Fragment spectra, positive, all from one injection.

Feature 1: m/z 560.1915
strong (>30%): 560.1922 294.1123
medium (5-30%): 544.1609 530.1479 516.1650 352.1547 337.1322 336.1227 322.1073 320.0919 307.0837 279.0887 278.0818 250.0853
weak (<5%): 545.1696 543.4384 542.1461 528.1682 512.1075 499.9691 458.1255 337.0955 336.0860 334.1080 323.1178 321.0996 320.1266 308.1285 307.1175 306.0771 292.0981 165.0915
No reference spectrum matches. Formula candidates: C31H30NO9+, score 0.54. If right, neutral C31H29NO9, [M+H]+. Under C31H30NO9+: peaks explained: 544.1609 C30H26NO9+, 516.1650 C29H26NO8+, 352.1547 C21H22NO4+, 336.1227 C20H18NO4+, 322.1073 C19H16NO4+, 320.0919 C19H14NO4+, 306.0771 C18H12NO4+, 294.1123 C18H16NO3+, 278.0818 C17H12NO3+. CE 27.5.

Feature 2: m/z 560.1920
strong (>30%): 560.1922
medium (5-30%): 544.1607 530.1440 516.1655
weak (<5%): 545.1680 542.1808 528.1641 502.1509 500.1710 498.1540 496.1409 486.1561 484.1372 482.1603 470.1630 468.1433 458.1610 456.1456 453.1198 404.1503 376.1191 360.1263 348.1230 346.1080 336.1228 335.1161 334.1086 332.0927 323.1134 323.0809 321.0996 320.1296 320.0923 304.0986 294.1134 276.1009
Likely formula C31H29NO9 ([M+H]+, ion C31H30NO9+). CE 27.5.
Peaks: 320.0923 C19H14NO4+; 320.1296 C20H18NO3+; 323.1134 C16H19O7+; 334.1086 C20H16NO4+; 336.1228 C20H18NO4+; 346.1080 C21H16NO4+; 348.1230 C21H18NO4+; 376.1191 C22H18NO5+; 456.1456 C27H22NO6+; 458.1610 C27H24NO6+; 468.1433 C28H22NO6+; 500.1710 C29H26NO7+; 502.1509 C28H24NO8+; 516.1655 C29H26NO8+; 528.1641 C30H26NO8+; 530.1440 C29H24NO9+; 542.1808 C31H28NO8+; 544.1607 C30H26NO9+; 545.1680 C30H27NO9+•; 560.1922 precursor

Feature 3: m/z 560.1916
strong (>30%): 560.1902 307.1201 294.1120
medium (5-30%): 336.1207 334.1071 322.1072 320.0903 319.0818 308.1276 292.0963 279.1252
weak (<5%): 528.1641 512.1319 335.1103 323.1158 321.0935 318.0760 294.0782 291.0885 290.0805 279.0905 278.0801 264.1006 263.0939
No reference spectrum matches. Formula candidates: C23H34N3O11S+, score 0.08. CE 27.5.

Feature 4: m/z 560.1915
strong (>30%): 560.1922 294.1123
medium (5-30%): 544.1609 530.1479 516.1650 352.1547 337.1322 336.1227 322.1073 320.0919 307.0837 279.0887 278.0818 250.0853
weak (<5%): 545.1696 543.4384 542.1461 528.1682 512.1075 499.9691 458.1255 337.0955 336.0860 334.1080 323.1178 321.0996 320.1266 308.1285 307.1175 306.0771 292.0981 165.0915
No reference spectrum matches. Formula candidates: C31H30NO9+, score 0.54. If right, neutral C31H29NO9, [M+H]+. Under C31H30NO9+: fragments: 544.1609 C30H26NO9+, 516.1650 C29H26NO8+, 352.1547 C21H22NO4+, 336.1227 C20H18NO4+, 322.1073 C19H16NO4+, 320.0919 C19H14NO4+, 306.0771 C18H12NO4+, 294.1123 C18H16NO3+, 278.0818 C17H12NO3+. CE 27.5.

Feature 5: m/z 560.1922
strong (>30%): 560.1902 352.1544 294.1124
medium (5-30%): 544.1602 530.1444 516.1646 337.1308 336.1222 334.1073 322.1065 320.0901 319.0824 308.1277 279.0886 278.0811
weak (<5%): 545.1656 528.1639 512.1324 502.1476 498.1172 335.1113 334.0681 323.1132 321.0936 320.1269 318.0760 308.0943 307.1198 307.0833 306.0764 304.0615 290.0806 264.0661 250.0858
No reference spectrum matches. Formula candidates: C31H30NO9+, score 0.56. If right, neutral C31H29NO9, [M+H]+. Under C31H30NO9+: main product ions: 544.1602 C30H26NO9+, 530.1444 C29H24NO9+, 516.1646 C29H26NO8+, 352.1544 C21H22NO4+, 336.1222 C20H18NO4+, 334.1073 C20H16NO4+, 322.1065 C19H16NO4+, 319.0824 C16H15O7+, 308.1277 C19H18NO3+, 294.1124 C18H16NO3+, 278.0811 C17H12NO3+, 250.0858 C16H12NO2+. CE 27.5.

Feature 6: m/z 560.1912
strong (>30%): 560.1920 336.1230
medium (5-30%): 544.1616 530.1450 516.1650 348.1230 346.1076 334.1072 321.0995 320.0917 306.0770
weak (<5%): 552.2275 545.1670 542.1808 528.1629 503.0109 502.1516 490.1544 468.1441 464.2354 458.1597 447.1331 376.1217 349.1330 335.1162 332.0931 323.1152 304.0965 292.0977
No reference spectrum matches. Formula candidates: C31H30NO9+, score 0.87. If right, neutral C31H29NO9, [M+H]+. Under C31H30NO9+: peaks explained: 544.1616 C30H26NO9+, 542.1808 C31H28NO8+, 530.1450 C29H24NO9+, 516.1650 C29H26NO8+, 502.1516 C28H24NO8+, 348.1230 C21H18NO4+, 346.1076 C21H16NO4+, 336.1230 C20H18NO4+, 334.1072 C20H16NO4+, 320.0917 C19H14NO4+, 306.0770 C18H12NO4+, 304.0965 C19H14NO3+, 292.0977 C18H14NO3+. CE 27.5.

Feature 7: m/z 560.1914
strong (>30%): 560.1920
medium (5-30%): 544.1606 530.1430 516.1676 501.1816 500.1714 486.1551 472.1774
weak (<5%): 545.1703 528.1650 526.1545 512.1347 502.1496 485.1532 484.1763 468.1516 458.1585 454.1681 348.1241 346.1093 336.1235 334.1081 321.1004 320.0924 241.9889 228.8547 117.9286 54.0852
Likely formula C31H29NO9 ([M+H]+, ion C31H30NO9+). CE 27.5.
Peaks: 320.0924 C19H14NO4+; 321.1004 C19H15NO4+•; 334.1081 C20H16NO4+; 336.1235 C20H18NO4+; 348.1241 C21H18NO4+; 458.1585 C27H24NO6+; 472.1774 C28H26NO6+; 484.1763 C29H26NO6+; 486.1551 C28H24NO7+; 500.1714 C29H26NO7+; 502.1496 C28H24NO8+; 512.1347 C29H22NO8+; 516.1676 C29H26NO8+; 528.1650 C30H26NO8+; 530.1430 C29H24NO9+; 544.1606 C30H26NO9+; 545.1703 C30H27NO9+•; 560.1920 precursor
Candidates for C31H29NO9 [M+H]+, with the chance of each: COc1cc2c(cc1O)oc(=O)c1c2c(-c2ccc(OC)c(OC)c2)c2n1CCc1c-2cc(OC)c(OC)c1OC (0.29); COC(=O)c1c(-c2cc(OC)c(OC)c(OC)c2)c(-c2ccc(O)c(OC)c2)c2c3cc(OC)c(O)cc3ccn12 (0.11); something else (0.60)

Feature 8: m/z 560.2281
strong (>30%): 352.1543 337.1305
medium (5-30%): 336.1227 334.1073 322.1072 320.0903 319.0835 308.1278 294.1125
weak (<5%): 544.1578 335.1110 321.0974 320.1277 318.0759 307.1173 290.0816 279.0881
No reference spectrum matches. Formula candidates: C32H34NO8+, score 0.70. If right, neutral C32H33NO8, [M+H]+. Under C32H34NO8+: peaks explained: 352.1543 C21H22NO4+, 336.1227 C20H18NO4+, 334.1073 C20H16NO4+, 322.1072 C19H16NO4+, 308.1278 C19H18NO3+, 294.1125 C18H16NO3+. CE 27.5.

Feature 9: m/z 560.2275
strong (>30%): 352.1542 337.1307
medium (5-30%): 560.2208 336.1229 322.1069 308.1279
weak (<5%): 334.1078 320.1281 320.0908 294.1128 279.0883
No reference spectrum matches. Formula candidates: C32H34NO8+, score 0.69. If right, neutral C32H33NO8, [M+H]+. Under C32H34NO8+: peaks explained: 352.1542 C21H22NO4+, 336.1229 C20H18NO4+, 334.1078 C20H16NO4+, 322.1069 C19H16NO4+, 308.1279 C19H18NO3+, 294.1128 C18H16NO3+. CE 27.5.

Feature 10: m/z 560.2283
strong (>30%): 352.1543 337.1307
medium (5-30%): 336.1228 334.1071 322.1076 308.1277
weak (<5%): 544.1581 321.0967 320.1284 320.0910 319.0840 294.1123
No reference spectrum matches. Formula candidates: C32H34NO8+, score 0.62. Under C32H34NO8+: main product ions: 352.1543 C21H22NO4+, 336.1228 C20H18NO4+, 334.1071 C20H16NO4+, 322.1076 C19H16NO4+, 308.1277 C19H18NO3+. CE 27.5.

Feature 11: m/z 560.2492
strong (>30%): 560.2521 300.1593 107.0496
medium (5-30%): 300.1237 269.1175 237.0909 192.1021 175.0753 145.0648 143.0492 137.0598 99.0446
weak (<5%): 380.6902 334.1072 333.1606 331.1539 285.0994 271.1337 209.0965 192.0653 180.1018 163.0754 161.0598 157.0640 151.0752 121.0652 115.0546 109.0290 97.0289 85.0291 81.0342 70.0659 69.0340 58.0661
Tentative composition C29H38NO10+. CE 27.5.
Peaks: 99.0446 C5H7O2+; 107.0496 C7H7O+; 121.0652 C8H9O+; 137.0598 C8H9O2+; 143.0492 C10H7O+; 145.0648 C10H9O+; 175.0753 C11H11O2+; 192.1021 C11H14NO2+; 237.0909 C16H13O2+; 269.1175 C17H17O3+; 300.1237 C17H18NO4+; 300.1593 C18H22NO3+; 560.2521 precursor

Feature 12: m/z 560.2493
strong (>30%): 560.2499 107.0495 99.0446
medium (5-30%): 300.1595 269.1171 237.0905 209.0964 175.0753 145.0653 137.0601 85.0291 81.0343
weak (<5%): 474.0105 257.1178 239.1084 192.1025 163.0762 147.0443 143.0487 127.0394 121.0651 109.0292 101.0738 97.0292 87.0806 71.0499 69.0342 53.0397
Tentative composition C29H38NO10+. CE 27.5.
Peaks: 69.0342 C4H5O+; 81.0343 C5H5O+; 85.0291 C4H5O2+; 97.0292 C5H5O2+; 99.0446 C5H7O2+; 107.0495 C7H7O+; 109.0292 C6H5O2+; 121.0651 C8H9O+; 127.0394 C6H7O3+; 137.0601 C8H9O2+; 143.0487 C10H7O+; 145.0653 C10H9O+; 147.0443 C9H7O2+; 163.0762 C10H11O2+; 175.0753 C11H11O2+; 192.1025 C11H14NO2+; 209.0964 C15H13O+; 237.0905 C16H13O2+; 269.1171 C17H17O3+; 300.1595 C18H22NO3+; 560.2499 precursor

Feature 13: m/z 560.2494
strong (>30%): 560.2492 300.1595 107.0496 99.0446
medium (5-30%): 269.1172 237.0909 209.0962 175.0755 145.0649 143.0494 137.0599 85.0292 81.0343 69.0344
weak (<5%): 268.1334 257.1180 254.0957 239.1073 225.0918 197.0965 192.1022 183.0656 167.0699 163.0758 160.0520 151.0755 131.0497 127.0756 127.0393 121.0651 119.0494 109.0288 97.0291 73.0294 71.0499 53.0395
Tentative composition C29H38NO10+. CE 27.5.
Peaks: 53.0395 C4H5+; 69.0344 C4H5O+; 71.0499 C4H7O+; 81.0343 C5H5O+; 85.0292 C4H5O2+; 97.0291 C5H5O2+; 99.0446 C5H7O2+; 107.0496 C7H7O+; 109.0288 C6H5O2+; 121.0651 C8H9O+; 127.0393 C6H7O3+; 127.0756 C7H11O2+; 137.0599 C8H9O2+; 143.0494 C10H7O+; 145.0649 C10H9O+; 151.0755 C9H11O2+; 163.0758 C10H11O2+; 175.0755 C11H11O2+; 183.0656 C9H11O4+; 192.1022 C11H14NO2+; 197.0965 C14H13O+; 209.0962 C15H13O+; 237.0909 C16H13O2+; 257.1180 C16H17O3+; 269.1172 C17H17O3+; 300.1595 C18H22NO3+; 560.2492 precursor

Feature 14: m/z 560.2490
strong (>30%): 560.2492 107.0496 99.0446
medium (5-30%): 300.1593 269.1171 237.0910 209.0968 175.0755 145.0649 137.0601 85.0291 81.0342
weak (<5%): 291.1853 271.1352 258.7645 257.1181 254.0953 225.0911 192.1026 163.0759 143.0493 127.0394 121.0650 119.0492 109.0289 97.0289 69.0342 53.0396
Tentative composition C29H38NO10+. CE 27.5.
Peaks: 53.0396 C4H5+; 69.0342 C4H5O+; 81.0342 C5H5O+; 85.0291 C4H5O2+; 99.0446 C5H7O2+; 107.0496 C7H7O+; 121.0650 C8H9O+; 127.0394 C6H7O3+; 137.0601 C8H9O2+; 143.0493 C10H7O+; 145.0649 C10H9O+; 175.0755 C11H11O2+; 209.0968 C15H13O+; 237.0910 C16H13O2+; 269.1171 C17H17O3+; 300.1593 C18H22NO3+; 560.2492 precursor

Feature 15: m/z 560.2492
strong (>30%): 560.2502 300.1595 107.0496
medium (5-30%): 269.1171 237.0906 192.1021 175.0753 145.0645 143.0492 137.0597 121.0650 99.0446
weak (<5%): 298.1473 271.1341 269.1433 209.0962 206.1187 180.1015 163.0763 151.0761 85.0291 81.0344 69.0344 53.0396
Tentative composition C29H38NO10+. CE 27.5.
Peaks: 99.0446 C5H7O2+; 107.0496 C7H7O+; 121.0650 C8H9O+; 137.0597 C8H9O2+; 143.0492 C10H7O+; 145.0645 C10H9O+; 163.0763 C10H11O2+; 175.0753 C11H11O2+; 192.1021 C11H14NO2+; 237.0906 C16H13O2+; 269.1171 C17H17O3+; 300.1595 C18H22NO3+; 560.2502 precursor

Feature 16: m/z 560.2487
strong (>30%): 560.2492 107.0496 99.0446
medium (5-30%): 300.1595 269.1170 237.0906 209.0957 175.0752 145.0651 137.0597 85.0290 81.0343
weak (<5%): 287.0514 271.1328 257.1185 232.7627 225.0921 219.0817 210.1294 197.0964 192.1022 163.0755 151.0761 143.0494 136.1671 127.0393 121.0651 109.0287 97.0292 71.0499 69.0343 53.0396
Tentative composition C29H38NO10+. CE 27.5.
Peaks: 69.0343 C4H5O+; 81.0343 C5H5O+; 85.0290 C4H5O2+; 97.0292 C5H5O2+; 99.0446 C5H7O2+; 107.0496 C7H7O+; 109.0287 C6H5O2+; 121.0651 C8H9O+; 127.0393 C6H7O3+; 137.0597 C8H9O2+; 143.0494 C10H7O+; 145.0651 C10H9O+; 163.0755 C10H11O2+; 175.0752 C11H11O2+; 192.1022 C11H14NO2+; 209.0957 C15H13O+; 237.0906 C16H13O2+; 257.1185 C16H17O3+; 269.1170 C17H17O3+; 300.1595 C18H22NO3+; 560.2492 precursor

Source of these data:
Species named by the depositors: Coptis chinensis
Acquired on: Q Exactive
Dataset: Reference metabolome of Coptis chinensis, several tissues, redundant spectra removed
